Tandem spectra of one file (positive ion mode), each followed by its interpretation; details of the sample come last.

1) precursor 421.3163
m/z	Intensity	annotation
55.0550	4
57.0707	26	C4H9+
69.0705	24	C5H9+
71.0862	24	C5H11+
81.0704	4	C6H9+
83.0861	67	C6H11+
85.0289	9	C4H5O2+
85.1017	18	C6H13+
95.0859	3
97.0287	2
97.1015	100	C7H13+
99.1171	2
111.1171	78	C8H15+
125.1326	40	C9H17+
127.0390	4	C6H7O3+
139.1480	12	C10H19+
141.1635	2
145.0495	5	C6H9O4+
153.1636	6	C11H21+
167.1793	4
216.8511	7
241.2524	42	C16H33O+
-> Ion formula probably C22H45O7+. Another ion of the same compound would help confirm this. Observed at 13.4 min.

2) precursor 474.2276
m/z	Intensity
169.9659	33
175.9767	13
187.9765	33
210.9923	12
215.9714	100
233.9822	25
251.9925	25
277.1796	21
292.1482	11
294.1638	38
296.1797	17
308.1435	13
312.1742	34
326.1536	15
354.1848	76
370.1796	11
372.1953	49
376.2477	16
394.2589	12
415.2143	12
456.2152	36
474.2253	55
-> Precursor loses C6H10O5 to 312.1742, C6H12O6 to 294.1638. Tentative formulas, best first: C21H36N3O7S+ (score 0.49, explains 93%). Observed at 13.4 min.

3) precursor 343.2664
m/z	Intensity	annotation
57.0707	5	C4H9+
67.0549	7	C5H7+
69.0705	8	C5H9+
71.0861	5	C5H11+
77.0059	10	C2H5OS+
81.0704	14	C6H9+
83.0860	9	C6H11+
95.0163	57	C2H7O2S+
95.0859	21	C7H11+
97.1015	9	C7H13+
109.1013	16	C8H13+
118.0320	20
123.1169	9	C9H15+
137.1323	5	C10H17+
247.2420	6	C18H31+ loss of C2H8O2S
259.1722	6	C14H27O2S+ loss of C6H12
273.1878	5	C15H29O2S+ loss of C5H10
287.2034	11	C16H31O2S+ loss of C4H8
307.2451	9	C20H35S+ loss of 2 H2O
325.2554	100	C20H37OS+ loss of H2O
325.3211	4
343.2660	23	C20H39O2S+ (precursor)
-> Ion C20H39O2S+, likely [M+H]+ of C20H38O2S; structure open. Observed at 13.4 min.
Candidates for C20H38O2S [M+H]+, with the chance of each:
0.18 CCCCCC=CCC=CCCCCCCCCS(=O)CCO (in silico)
0.82 other

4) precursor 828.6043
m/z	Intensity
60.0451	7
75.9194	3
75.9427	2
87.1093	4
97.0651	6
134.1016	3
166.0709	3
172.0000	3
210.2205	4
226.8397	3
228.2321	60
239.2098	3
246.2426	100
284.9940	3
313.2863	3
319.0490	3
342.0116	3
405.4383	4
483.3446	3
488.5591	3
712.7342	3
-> By mass alone: 97.0651 C6H9O+, 60.0451 C2H6NO+. Observed at 13.4 min.

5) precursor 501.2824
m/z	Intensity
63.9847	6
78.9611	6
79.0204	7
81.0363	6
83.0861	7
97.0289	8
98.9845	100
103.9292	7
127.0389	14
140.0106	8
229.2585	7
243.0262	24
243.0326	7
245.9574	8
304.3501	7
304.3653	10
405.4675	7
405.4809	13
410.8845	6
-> By mass alone: 97.0289 C5H5O2+, 83.0861 C6H11+. Tentative formulas, best first: C22H46O10P+ (score 0.28, explains 48%). Observed at 13.4 min.

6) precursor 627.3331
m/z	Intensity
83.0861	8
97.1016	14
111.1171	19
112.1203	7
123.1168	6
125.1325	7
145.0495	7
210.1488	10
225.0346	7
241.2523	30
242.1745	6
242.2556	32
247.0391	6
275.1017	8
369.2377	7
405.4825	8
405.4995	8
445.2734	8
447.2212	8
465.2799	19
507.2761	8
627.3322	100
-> Precursor loses C6H10O5 to 465.2799. By mass alone: 125.1325 C9H17+, 123.1168 C9H15+, 111.1171 C8H15+, 97.1016 C7H13+, 83.0861 C6H11+. Observed at 13.4 min.

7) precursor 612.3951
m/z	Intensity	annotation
57.0706	6	C4H9+
71.0862	11	C5H11+
83.0860	21	C6H11+
85.0289	54	C4H5O2+
97.1015	48	C7H13+
111.1170	36	C8H15+
125.1325	21	C9H17+
127.0390	20	C6H7O3+
139.1479	13	C10H19+
145.0495	31	C6H9O4+
153.1638	7	C11H21+
163.0599	8	C6H11O5+
178.9645	9
181.1948	6	C13H25+
238.9852	15
241.2524	100	C16H33O+
304.3776	7
407.3235	7
407.3508	10	C26H47O3+
407.3686	6
477.2151	9
521.2386	6
-> Ion C29H58NO12+, likely [M+NH4]+ of C29H54O12; structure open. Observed at 13.4 min.

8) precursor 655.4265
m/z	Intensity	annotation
57.0707	9	C4H9+
71.0862	11	C5H11+
81.0705	11	C6H9+
83.0861	28	C6H11+
85.0289	31	C4H5O2+
85.1017	9	C6H13+
95.0859	21	C7H11+
97.1016	20	C7H13+
109.1016	12	C8H13+
111.1169	31	C8H15+
123.1169	14	C9H15+
125.1326	36	C9H17+
127.0390	13	C6H7O3+
137.1324	10	C10H17+
139.1482	12	C10H19+
145.0495	62	C6H9O4+
151.1482	15	C11H19+
163.0600	26	C6H11O5+
169.1585	9	C11H21O+
215.7838	100
277.2887	14	C20H37+
295.2993	19	C20H39O+
-> Ion C32H63O13+, likely [M+H]+ of C32H62O13; structure open. Observed at 13.4 min.
Candidates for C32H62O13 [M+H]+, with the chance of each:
0.38 CCCCCCCCCCCCCCCCOCC(COC1OC(CO)C(OC2OC(CO)C(O)C(O)C2O)C(O)C1O)OC
0.13 CC(CCC(OO)C(C)(C)O)CC(C)(C)C1CCC(OC(O)C(OC(O)C(O)=C(O)C(O)CCO)C(O)CO)C(C)(C)C1(C)C
0.07 CCCCCCCCCCCCCCCCCOCC(O)COC1OC(CO)C(O)C(OC2OC(CO)C(O)C(O)C2O)C1O
0.42 other

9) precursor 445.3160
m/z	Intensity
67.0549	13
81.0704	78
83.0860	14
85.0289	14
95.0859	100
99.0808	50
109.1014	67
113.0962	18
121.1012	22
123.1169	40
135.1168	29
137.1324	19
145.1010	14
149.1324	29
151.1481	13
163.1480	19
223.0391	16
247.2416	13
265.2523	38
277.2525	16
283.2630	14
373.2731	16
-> Precursor loses C6H10O5 to 283.2630, C6H12O6 to 265.2523. Tentative formulas, best first: C24H45O7+ (score 0.83, explains 100%). Top candidate: [M+H]+ of C24H44O7. Under C24H45O7+: main product ions: 373.2731 C24H37O3+, 283.2630 C18H35O2+, 277.2525 C19H33O+, 265.2523 C18H33O+, 247.2416 C18H31+, 163.1480 C12H19+, 151.1481 C11H19+, 149.1324 C11H17+, 145.1010 C11H13+, 137.1324 C10H17+, 135.1168 C10H15+, 123.1169 C9H15+, 121.1012 C9H13+, 113.0962 C7H13O+, 109.1014 C8H13+, 99.0808 C6H11O+, 95.0859 C7H11+, 85.0289 C4H5O2+, 83.0860 C6H11+, 81.0704 C6H9+, 67.0549 C5H7+. Observed at 13.4 min.

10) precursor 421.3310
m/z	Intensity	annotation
57.0706	22	C4H9+
69.0705	26	C5H9+
71.0862	24	C5H11+
81.0704	8	C6H9+
83.0861	56	C6H11+
85.0289	9	C4H5O2+
85.1017	19	C6H13+
95.0859	6	C7H11+
97.1016	100	C7H13+
109.1014	5	C8H13+
111.1171	69	C8H15+
125.1326	39	C9H17+
139.1480	14	C10H19+
145.0494	5	C6H9O4+
153.1637	6	C11H21+
167.1793	4	C12H23+
216.1926	5
216.1993	5
241.2523	39	C16H33O+
385.3095	4
403.3203	7	C26H43O3+ loss of H2O
421.3304	14	C26H45O4+ (precursor)
-> Ion formula probably C26H45O4+. This spectrum alone may not be enough to confirm it. Observed at 13.5 min.

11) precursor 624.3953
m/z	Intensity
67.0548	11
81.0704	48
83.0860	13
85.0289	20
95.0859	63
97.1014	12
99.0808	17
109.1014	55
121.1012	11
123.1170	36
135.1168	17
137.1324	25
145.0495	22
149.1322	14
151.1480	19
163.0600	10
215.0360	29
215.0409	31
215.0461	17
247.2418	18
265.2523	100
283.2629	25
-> Tentative formulas, best first: C30H58NO12+ (score 0.56, explains 96%). Under C30H58NO12+: fragment formulas: 283.2629 C18H35O2+, 265.2523 C18H33O+, 247.2418 C18H31+, 215.0409 C5H11O9+, 163.0600 C6H11O5+, 151.1480 C11H19+, 149.1322 C11H17+, 145.0495 C6H9O4+, 137.1324 C10H17+, 135.1168 C10H15+, 123.1170 C9H15+, 121.1012 C9H13+, 109.1014 C8H13+, 99.0808 C6H11O+, 97.1014 C7H13+, 95.0859 C7H11+, 85.0289 C4H5O2+, 83.0860 C6H11+, 81.0704 C6H9+, 67.0548 C5H7+. Observed at 13.5 min.

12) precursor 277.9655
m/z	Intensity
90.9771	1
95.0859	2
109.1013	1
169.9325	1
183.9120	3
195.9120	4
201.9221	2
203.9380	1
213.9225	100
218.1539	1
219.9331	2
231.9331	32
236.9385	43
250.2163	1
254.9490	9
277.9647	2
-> Reads as inorganic or metal-containing ion. Observed at 13.5 min.

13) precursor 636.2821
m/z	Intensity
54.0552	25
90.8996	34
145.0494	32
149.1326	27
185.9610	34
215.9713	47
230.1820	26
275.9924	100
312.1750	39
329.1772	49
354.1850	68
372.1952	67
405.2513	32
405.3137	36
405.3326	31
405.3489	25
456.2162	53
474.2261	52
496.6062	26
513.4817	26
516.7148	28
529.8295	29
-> Precursor loses C12H20O10 to 312.1750. By mass alone: 149.1326 C11H17+. Observed at 13.6 min.

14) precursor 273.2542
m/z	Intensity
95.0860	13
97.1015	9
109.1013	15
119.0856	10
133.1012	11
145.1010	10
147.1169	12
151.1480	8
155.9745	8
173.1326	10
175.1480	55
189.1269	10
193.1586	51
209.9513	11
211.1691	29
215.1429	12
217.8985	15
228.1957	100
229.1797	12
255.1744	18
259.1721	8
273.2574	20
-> Ion formula probably C15H33N2O2+. This spectrum alone may not be enough to confirm it. Observed at 13.6 min.

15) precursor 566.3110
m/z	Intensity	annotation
86.0970	2
104.1073	82	C5H14NO+
184.0732	100	C5H15NO4P+
258.1099	3
277.1797	2
351.2161	2
405.4979	1
534.2822	7	C25H45NO9P+ loss of CH4O
548.2978	6	C26H47NO9P+ loss of H2O
566.3084	27	C26H49NO10P+ (precursor)
-> Ion formula probably C26H49NO10P+. Observed at 13.6 min.

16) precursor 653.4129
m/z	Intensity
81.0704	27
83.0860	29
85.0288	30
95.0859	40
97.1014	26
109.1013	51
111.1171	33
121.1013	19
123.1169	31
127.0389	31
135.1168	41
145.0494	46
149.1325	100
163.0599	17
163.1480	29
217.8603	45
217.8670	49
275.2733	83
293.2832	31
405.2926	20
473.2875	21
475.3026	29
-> By mass alone: 163.1480 C12H19+, 149.1325 C11H17+, 135.1168 C10H15+, 123.1169 C9H15+, 121.1013 C9H13+, 111.1171 C8H15+, 109.1013 C8H13+, 97.1014 C7H13+, 95.0859 C7H11+, 85.0288 C4H5O2+, 83.0860 C6H11+, 81.0704 C6H9+. Tentative formulas, best first: C33H57N4O9+ (score 0.08, explains 85%). Observed at 13.6 min.

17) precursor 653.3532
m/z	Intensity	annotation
81.0704	11	C6H9+
83.0861	7	C6H11+
85.0289	13	C4H5O2+
95.0859	17	C7H11+
97.1015	8	C7H13+
109.1013	8	C8H13+
111.1171	7	C8H15+
121.1015	6	C9H13+
123.1169	9	C9H15+
127.0390	8	C6H7O3+
135.1169	7	C10H15+
145.0494	17	C6H9O4+
149.1324	28	C11H17+
151.1479	5	C11H19+
163.0600	6	C6H11O5+
163.1481	7	C12H19+
217.2304	4
217.2370	13
275.2732	19	C20H35+
293.2833	9	C20H37O+
475.3026	9
653.3500	100	C34H53O12+ (precursor)
-> Ion formula probably C34H53O12+. Observed at 13.6 min.

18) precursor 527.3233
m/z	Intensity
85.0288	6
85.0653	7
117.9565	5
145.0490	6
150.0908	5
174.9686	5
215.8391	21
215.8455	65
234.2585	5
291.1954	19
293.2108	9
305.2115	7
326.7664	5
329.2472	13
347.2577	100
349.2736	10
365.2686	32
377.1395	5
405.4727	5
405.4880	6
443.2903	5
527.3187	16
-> By mass alone: 85.0653 C5H9O+, 85.0288 C4H5O2+. Observed at 13.6 min.

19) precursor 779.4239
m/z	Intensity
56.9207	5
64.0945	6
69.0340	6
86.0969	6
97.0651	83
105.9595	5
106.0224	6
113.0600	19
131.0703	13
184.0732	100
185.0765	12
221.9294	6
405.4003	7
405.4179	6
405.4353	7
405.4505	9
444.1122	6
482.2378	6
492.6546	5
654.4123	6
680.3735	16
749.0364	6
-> By mass alone: 113.0600 C6H9O2+, 97.0651 C6H9O+, 86.0969 C5H12N+, 69.0340 C4H5O+. Observed at 13.7 min.

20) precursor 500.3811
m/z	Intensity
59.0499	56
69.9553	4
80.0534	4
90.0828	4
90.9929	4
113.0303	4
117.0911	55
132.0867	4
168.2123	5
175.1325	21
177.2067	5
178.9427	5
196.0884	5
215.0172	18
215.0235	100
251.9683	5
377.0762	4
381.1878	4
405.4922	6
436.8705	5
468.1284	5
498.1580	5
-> By mass alone: 117.0911 C6H13O2+, 59.0499 C3H7O+. Observed at 13.7 min.

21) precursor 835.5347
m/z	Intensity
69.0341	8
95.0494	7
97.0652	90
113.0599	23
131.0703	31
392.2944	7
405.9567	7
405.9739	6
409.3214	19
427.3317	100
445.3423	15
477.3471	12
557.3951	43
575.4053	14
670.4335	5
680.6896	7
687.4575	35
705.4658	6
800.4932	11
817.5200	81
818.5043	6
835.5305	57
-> By mass alone: 113.0599 C6H9O2+, 97.0652 C6H9O+, 95.0494 C6H7O+, 69.0341 C4H5O+. Observed at 13.7 min.

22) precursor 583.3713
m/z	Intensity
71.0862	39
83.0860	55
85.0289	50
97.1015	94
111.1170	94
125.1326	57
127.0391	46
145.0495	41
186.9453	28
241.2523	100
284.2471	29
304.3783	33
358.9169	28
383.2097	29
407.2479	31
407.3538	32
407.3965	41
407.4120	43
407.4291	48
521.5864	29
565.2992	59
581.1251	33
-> By mass alone: 127.0391 C6H7O3+, 125.1326 C9H17+, 111.1170 C8H15+, 97.1015 C7H13+, 85.0289 C4H5O2+, 83.0860 C6H11+, 71.0862 C5H11+. Observed at 13.8 min.

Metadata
Sample origin: Euploea core
MS platform: Q Exactive
Study design: Untargeted metabolomics of a gut segment (midgut, MG1) from the butterfly Euploea core.
Title: Euploeacore ECMG1gutsegment untargeted mzxml
Tags: euploea core
